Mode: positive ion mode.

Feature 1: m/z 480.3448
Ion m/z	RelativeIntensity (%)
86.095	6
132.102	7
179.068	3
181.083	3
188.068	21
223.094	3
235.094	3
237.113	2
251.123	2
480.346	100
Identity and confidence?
A weak lead: FA 20:1 amide of phenylalanine, C29H47NO3, [M+Na]+. This ion alone may not settle the call. (p = 0.61). RT = 561 s.
Peak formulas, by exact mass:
- m/z 480.346 C29H47NNaO3+ precursor
- m/z 237.113 C14H16NNaO+•
- m/z 188.068 C9H11NNaO2+
- m/z 181.083 C8H14NaO3+
- m/z 179.068 C8H12NaO3+
- m/z 132.102 C6H14NO2+

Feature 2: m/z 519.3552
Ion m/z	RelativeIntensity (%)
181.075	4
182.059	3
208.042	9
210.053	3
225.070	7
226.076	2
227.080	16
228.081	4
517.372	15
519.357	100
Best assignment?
Ion formula C31H48N2NaO3+; adduct and structure open. This ion alone may not settle the call. RT = 547 s

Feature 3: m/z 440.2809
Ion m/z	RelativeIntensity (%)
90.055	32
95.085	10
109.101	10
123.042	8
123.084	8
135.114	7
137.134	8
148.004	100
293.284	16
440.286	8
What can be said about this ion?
Best ion formula, uncertain: C27H38NO4+. This spectrum alone may not be enough to confirm it. (p = 0.66). RT = 534 s.
Peak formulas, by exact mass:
- m/z 109.101 C8H13+
- m/z 90.055 C3H8NO2+

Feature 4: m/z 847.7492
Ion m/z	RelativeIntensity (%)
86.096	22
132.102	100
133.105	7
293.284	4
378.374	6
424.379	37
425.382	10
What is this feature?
By mass alone: 132.102 C6H14NO2+, 86.096 C5H12N+. Commonly read as 86.096 (leucine or isoleucine immonium), though other structures fit. RT = 564 s

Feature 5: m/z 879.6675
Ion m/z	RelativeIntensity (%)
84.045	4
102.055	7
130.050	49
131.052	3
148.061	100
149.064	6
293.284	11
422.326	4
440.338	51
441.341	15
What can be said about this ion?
Likely formula C25H45NO5 ([2M+H]+, ion C50H91N2O10+). Class: Carboxylic acids and derivatives. This ion alone may not settle the call. (p = 0.74). RT = 504 s.
Peak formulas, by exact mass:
- m/z 440.338 C25H46NO5+
- m/z 422.326 C25H44NO4+
- m/z 293.284 C20H37O+
- m/z 148.061 C5H10NO4+
- m/z 130.050 C5H8NO3+
- m/z 102.055 C4H8NO2+

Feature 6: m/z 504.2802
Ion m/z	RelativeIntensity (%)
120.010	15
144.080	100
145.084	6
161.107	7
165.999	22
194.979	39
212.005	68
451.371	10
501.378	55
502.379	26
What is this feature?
By mass alone: 161.107 C10H13N2+, 144.080 C10H10N+. RT = 519 s

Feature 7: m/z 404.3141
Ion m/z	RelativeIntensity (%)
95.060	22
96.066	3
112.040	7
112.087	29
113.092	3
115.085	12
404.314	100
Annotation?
Ion formula C23H43NNaO3+; adduct and structure open. This ion alone may not settle the call. RT = 536 s

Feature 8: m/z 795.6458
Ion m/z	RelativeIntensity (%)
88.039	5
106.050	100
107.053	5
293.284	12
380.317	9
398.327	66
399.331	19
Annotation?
Possibly a dimer of the ion at 398.327. By mass alone: 106.050 C3H8NO3+, 88.039 C3H6NO2+. RT = 508 s

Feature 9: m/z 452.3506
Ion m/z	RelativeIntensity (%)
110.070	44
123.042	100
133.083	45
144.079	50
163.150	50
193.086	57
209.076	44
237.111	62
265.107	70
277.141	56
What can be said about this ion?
Ion formula C28H47NNaO2+; adduct and structure open. This ion alone may not settle the call. RT = 557 s

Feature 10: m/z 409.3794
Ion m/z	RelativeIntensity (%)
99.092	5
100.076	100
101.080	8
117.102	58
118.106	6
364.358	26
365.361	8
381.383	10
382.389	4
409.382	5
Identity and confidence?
Best ion formula, uncertain: C25H49N2O2+. (p = 0.72). RT = 532 s.
Peak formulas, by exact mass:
- m/z 409.382 C25H49N2O2+ precursor
- m/z 381.383 C24H49N2O+ (loss of CO)
- m/z 364.358 C24H46NO+ (loss of CH3NO)
- m/z 117.102 C5H13N2O+
- m/z 100.076 C5H10NO+
- m/z 99.092 C5H11N2+

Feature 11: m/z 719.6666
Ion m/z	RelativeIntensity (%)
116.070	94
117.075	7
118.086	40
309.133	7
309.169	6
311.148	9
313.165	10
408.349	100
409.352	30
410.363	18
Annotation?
Ranked ion formulas (unconfirmed): C45H87N2O4+, score 0.62. Assuming C45H87N2O4+: main product ions: 410.363 C25H48NO3+, 408.349 C25H46NO3+, 118.086 C5H12NO2+, 116.070 C5H10NO2+. RT = 555 s

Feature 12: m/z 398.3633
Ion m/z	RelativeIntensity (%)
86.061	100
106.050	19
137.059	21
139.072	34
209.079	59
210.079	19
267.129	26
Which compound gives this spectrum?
Best ion formula, uncertain: C24H48NO3+. (p = 0.90). RT = 559 s.
Peak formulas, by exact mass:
- m/z 137.059 C8H9O2+
- m/z 106.050 C3H8NO3+
- m/z 86.061 C4H8NO+
Candidates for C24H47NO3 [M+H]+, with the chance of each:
- 0.08 octadecyl 4-acetamidobutanoate, CCCCCCCCCCCCCCCCCCOC(=O)CCCNC(C)=O
- 0.04 GABA-C20:0, CCCCCCCCCCCCCCCCCCCC(=O)NCCCC(=O)O (in silico)
- 0.88 none of these

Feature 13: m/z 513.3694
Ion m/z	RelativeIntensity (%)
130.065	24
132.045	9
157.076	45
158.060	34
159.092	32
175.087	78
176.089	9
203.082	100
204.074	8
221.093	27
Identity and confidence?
Best ion formula, uncertain: C31H49N2O4+. (p = 0.70). RT = 538 s.
Peak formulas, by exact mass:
- m/z 221.093 C11H13N2O3+
- m/z 203.082 C11H11N2O2+
- m/z 175.087 C10H11N2O+
- m/z 159.092 C10H11N2+
- m/z 158.060 C10H8NO+
- m/z 157.076 C10H9N2+
- m/z 132.045 C8H6NO+
- m/z 130.065 C9H8N+

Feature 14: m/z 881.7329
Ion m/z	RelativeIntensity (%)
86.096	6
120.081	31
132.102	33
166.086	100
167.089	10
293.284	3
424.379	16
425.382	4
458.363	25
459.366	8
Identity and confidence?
By mass alone: 166.086 C9H12NO2+, 132.102 C6H14NO2+, 120.081 C8H10N+, 86.096 C5H12N+. Commonly read as 120.081 (phenylalanine immonium), though other structures fit. RT = 562 s

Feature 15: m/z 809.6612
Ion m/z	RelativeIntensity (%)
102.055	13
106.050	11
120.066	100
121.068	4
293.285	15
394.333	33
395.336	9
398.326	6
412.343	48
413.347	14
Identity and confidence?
By mass alone: 120.066 C4H10NO3+, 106.050 C3H8NO3+, 102.055 C4H8NO2+. RT = 510 s

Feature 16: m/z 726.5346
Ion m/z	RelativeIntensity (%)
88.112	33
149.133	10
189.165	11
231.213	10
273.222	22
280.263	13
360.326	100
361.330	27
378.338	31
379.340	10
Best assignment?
By mass alone: 88.112 C5H14N+. RT = 534 s

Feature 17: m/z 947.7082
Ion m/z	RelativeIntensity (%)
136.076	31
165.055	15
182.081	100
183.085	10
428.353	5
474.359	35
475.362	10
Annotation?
Best ion formula, uncertain: C58H95N2O8+. This ion alone may not settle the call. (p = 0.61). RT = 522 s.
Peak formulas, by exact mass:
- m/z 474.359 C29H48NO4+
- m/z 428.353 C28H46NO2+
- m/z 182.081 C9H12NO3+
- m/z 165.055 C9H9O3+
- m/z 136.076 C8H10NO+

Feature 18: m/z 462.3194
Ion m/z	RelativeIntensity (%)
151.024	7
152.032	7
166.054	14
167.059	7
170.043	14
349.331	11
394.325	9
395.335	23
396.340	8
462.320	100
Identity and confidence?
Best ion formula, uncertain: C25H45NNaO5+. This scan alone may not settle the call. RT = 505 s

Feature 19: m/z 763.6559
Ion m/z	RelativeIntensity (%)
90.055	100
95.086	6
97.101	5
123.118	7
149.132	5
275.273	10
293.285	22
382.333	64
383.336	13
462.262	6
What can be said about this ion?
Best ion formula, uncertain: C46H87N2O6+. This scan alone may not settle the call. (p = 0.70). RT = 536 s.
Peak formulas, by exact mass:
- m/z 382.333 C23H44NO3+
- m/z 275.273 C20H35+
- m/z 149.132 C11H17+
- m/z 123.118 C9H15+
- m/z 97.101 C7H13+
- m/z 95.086 C7H11+
- m/z 90.055 C3H8NO2+

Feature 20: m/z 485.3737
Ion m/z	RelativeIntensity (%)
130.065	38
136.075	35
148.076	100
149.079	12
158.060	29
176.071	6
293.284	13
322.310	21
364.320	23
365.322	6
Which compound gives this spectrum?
Best ion formula, uncertain: C30H49N2O3+. This scan alone may not settle the call. (p = 0.58). RT = 567 s.
Peak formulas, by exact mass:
- m/z 364.320 C23H42NO2+ (loss of C7H7NO)
- m/z 322.310 C21H40NO+ (loss of C9H9NO2)
- m/z 293.284 C20H37O+ (loss of C10H12N2O2)
- m/z 176.071 C10H10NO2+
- m/z 158.060 C10H8NO+
- m/z 148.076 C9H10NO+
- m/z 136.075 C8H10NO+
- m/z 130.065 C9H8N+
Candidates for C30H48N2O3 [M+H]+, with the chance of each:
- 0.11 3-(1H-indol-3-yl)-2-(nonadecanoylamino)propanoic acid, CCCCCCCCCCCCCCCCCCC(=O)NC(Cc1c[nH]c2ccccc12)C(=O)O (in silico)
- 0.89 none of these

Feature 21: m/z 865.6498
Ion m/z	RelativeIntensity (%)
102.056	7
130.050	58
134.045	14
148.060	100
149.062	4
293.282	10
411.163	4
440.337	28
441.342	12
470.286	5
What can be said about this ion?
By mass alone: 148.060 C5H10NO4+, 130.050 C5H8NO3+. RT = 505 s

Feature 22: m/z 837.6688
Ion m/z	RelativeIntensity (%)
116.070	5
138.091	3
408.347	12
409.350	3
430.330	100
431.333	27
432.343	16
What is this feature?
Best ion formula, uncertain: C50H90N2NaO6+. This ion alone may not settle the call. (p = 0.58). RT = 553 s.
Peak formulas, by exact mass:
- m/z 430.330 C25H45NNaO3+
- m/z 408.347 C25H46NO3+
- m/z 116.070 C5H10NO2+

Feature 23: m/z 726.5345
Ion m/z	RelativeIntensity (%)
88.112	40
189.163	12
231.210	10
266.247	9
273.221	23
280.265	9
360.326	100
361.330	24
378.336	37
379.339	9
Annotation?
By mass alone: 88.112 C5H14N+. RT = 565 s

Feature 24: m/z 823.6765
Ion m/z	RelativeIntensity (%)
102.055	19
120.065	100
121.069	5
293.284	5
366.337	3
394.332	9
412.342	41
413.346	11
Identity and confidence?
Best ion formula, uncertain: C48H91N2O8+. Class: Carboxylic acids and derivatives. (p = 0.87). RT = 519 s.
Peak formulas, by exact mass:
- m/z 412.342 C24H46NO4+
- m/z 394.332 C24H44NO3+
- m/z 293.284 C20H37O+
- m/z 120.065 C4H10NO3+
- m/z 102.055 C4H8NO2+

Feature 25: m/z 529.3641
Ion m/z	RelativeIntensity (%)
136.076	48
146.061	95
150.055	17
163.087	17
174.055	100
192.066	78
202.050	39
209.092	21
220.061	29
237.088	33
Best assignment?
Best ion formula, uncertain: C31H49N2O5+. (p = 0.54). RT = 538 s.
Peak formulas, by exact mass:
- m/z 237.088 C11H13N2O4+
- m/z 220.061 C11H10NO4+
- m/z 209.092 C10H13N2O3+
- m/z 202.050 C11H8NO3+
- m/z 192.066 C10H10NO3+
- m/z 174.055 C10H8NO2+
- m/z 163.087 C9H11N2O+
- m/z 150.055 C8H8NO2+
- m/z 146.061 C9H8NO+
- m/z 136.076 C8H10NO+

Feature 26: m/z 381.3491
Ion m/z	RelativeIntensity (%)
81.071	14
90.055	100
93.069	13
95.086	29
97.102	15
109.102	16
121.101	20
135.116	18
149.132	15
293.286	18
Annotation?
Ranked ion formulas (unconfirmed): C23H45N2O2+, score 0.19. By mass alone: 97.102 C7H13+, 95.086 C7H11+, 93.069 C7H9+, 90.055 C3H8NO2+. RT = 532 s

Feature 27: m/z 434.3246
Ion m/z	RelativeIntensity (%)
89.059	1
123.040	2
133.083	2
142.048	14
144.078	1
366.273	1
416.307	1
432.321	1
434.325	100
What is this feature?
Best ion formula, uncertain: C24H45NNaO4+. This ion alone may not settle the call. (p = 0.55). RT = 510 s.
Peak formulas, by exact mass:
- m/z 144.078 C8H11NNa+
- m/z 142.048 C4H9NNaO3+

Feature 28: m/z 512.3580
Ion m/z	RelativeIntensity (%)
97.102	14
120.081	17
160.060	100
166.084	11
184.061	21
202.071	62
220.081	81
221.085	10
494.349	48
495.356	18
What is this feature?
By mass alone: 120.081 C8H10N+. Commonly read as 120.081 (phenylalanine immonium), though other structures fit. RT = 500 s

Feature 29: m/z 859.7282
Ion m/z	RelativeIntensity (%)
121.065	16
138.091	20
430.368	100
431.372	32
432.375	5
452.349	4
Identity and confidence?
Best ion formula, uncertain: C56H95N2O4+. This ion alone may not settle the call. (p = 0.60). RT = 556 s.
Peak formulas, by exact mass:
- m/z 430.368 C28H48NO2+
- m/z 138.091 C8H12NO+
- m/z 121.065 C8H9O+

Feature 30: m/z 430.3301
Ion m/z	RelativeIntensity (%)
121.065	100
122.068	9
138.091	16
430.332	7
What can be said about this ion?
A weak lead: FA 22:2 amide of alanine, C25H45NO3, [M+Na]+. This ion alone may not settle the call. (p = 0.60). RT = 554 s.
Peak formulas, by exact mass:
- m/z 430.332 C25H45NNaO3+ precursor
- m/z 138.091 C8H12NO+
- m/z 121.065 C8H9O+

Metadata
MS platform: maXis
Preparation in this study: Fatty acids chemically coupled to amines; crude mixtures analysed by LC-MS/MS on a Bruker maXis Q-ToF in positive mode, Kinetex polar C18 column, water/acetonitrile with 0.1% formic acid gradient.
Method: LC-MS/MS positive mode, maXis Q-ToF
Material: synthetic N-acyl amide mixture from C20:1 fatty acid
Run type: standard
Dataset: Synthetic mixtures of acyl amides
MassIVE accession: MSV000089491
